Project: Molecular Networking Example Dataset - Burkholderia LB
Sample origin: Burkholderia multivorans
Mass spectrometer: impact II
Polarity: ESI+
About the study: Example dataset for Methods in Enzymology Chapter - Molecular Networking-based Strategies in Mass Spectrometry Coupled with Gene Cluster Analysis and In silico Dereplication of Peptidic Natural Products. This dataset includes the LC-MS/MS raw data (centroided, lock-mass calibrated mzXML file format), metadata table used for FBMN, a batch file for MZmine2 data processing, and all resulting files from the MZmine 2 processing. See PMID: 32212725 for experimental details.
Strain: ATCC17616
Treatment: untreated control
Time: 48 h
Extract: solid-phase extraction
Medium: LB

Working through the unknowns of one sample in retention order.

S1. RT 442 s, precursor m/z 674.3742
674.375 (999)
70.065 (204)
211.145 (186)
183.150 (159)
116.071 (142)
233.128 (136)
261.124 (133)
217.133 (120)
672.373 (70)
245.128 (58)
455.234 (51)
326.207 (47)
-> Fragments with one fitting formula: 116.071 C5H10NO2+, 70.065 C4H8N+. Possible markers: 70.065 (proline immonium).

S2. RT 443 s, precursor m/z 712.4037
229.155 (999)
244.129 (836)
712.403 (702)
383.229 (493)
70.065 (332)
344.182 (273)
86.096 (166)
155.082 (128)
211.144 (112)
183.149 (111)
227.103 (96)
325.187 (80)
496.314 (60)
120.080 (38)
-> Fragments with one fitting formula: 86.096 C5H12N+, 70.065 C4H8N+. Possible markers: 86.096 (leucine or isoleucine immonium), 70.065 (proline immonium).

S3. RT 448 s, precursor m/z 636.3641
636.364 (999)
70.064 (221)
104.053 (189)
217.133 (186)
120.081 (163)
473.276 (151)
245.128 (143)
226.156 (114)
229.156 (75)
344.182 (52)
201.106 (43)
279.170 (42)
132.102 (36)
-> Fragments with one fitting formula: 120.081 C8H10N+, 70.064 C4H8N+. Possible markers: 120.081 (phenylalanine immonium), 70.064 (proline immonium).

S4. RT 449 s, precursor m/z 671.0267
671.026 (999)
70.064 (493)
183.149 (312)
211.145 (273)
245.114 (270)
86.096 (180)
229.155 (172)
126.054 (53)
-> Fragments with one fitting formula: 86.096 C5H12N+, 70.064 C4H8N+. Possible markers: 86.096 (leucine or isoleucine immonium), 70.064 (proline immonium).

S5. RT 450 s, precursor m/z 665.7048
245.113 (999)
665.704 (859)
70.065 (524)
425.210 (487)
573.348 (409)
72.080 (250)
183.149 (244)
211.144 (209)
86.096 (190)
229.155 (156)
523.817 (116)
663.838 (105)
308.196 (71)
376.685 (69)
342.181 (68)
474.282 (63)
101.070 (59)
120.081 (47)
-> Fragments with one fitting formula: 101.070 C4H9N2O+, 86.096 C5H12N+, 72.080 C4H10N+, 70.065 C4H8N+. Possible markers: 86.096 (leucine or isoleucine immonium), 70.065 (proline immonium).

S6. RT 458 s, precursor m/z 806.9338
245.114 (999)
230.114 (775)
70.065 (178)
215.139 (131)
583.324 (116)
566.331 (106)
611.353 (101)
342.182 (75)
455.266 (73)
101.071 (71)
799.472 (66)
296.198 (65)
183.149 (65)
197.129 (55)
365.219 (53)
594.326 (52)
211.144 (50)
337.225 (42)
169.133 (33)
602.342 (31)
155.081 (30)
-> Fragments with one fitting formula: 101.071 C4H9N2O+, 70.065 C4H8N+. Possible markers: 70.065 (proline immonium).

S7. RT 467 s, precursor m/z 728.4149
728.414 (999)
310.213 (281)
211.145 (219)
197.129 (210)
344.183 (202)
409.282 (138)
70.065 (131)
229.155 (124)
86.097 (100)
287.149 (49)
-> Fragments with one fitting formula: 86.097 C5H12N+, 70.065 C4H8N+. Possible markers: 86.097 (leucine or isoleucine immonium), 70.065 (proline immonium).

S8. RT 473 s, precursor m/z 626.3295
273.135 (999) C14H17N4O2+
183.150 (599)
326.208 (559)
211.145 (326) C11H19N2O2+
511.266 (313)
301.130 (301)
70.065 (206) C4H8N+
398.183 (197) C20H24N5O4+
116.071 (180) C5H10NO2+
188.046 (175) C9H6N3O2+
626.331 (145) C31H44N7O7+ (precursor)
-> Ion C31H44N7O7+, likely [M+H]+ of C31H43N7O7; structure open.

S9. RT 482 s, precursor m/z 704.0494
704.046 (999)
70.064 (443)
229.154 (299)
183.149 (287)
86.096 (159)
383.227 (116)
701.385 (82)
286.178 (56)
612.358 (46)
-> Fragments with one fitting formula: 86.096 C5H12N+, 70.064 C4H8N+. Possible markers: 86.096 (leucine or isoleucine immonium), 70.064 (proline immonium).

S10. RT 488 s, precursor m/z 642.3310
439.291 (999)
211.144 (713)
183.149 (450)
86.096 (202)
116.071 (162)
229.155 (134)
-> Fragments with one fitting formula: 116.071 C5H10NO2+, 86.096 C5H12N+. Possible markers: 86.096 (leucine or isoleucine immonium).

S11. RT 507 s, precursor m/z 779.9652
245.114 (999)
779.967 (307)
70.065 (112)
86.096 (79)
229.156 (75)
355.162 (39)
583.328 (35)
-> Fragments with one fitting formula: 86.096 C5H12N+, 70.065 C4H8N+.

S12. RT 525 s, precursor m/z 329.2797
329.279 (999) C18H37N2O3+ (precursor)
84.080 (955) C5H10N+
130.086 (328) C6H12NO2+
147.112 (147) C6H15N2O2+
95.085 (48) C7H11+
311.267 (37)
-> [M+H]+ of C18H36N2O3; a weak lead is Lauroyl Lysine, CCCCCCCCCCCC(=O)NCCCCC(N)C(=O)O or something close to it. Class: Carboxylic acids and derivatives.
Possible structures for C18H36N2O3 [M+H]+ (probability): Lauroyl Lysine, CCCCCCCCCCCC(=O)NCCCCC(N)C(=O)O, p=64%; Lys-C12:0, CCCCCCCCCCCC(=O)NC(CCCCN)C(=O)O, p=10%; not listed, p=26%

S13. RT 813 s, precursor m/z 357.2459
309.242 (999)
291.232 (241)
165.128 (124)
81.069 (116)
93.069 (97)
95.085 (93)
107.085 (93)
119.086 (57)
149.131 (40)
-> Losses from the precursor: CH4S to 309.242. Fragments with one fitting formula: 165.128 C11H17O+, 119.086 C9H11+, 107.085 C8H11+, 95.085 C7H11+, 93.069 C7H9+. Tentative formulas, best first: C20H37O3S+, score 0.50.
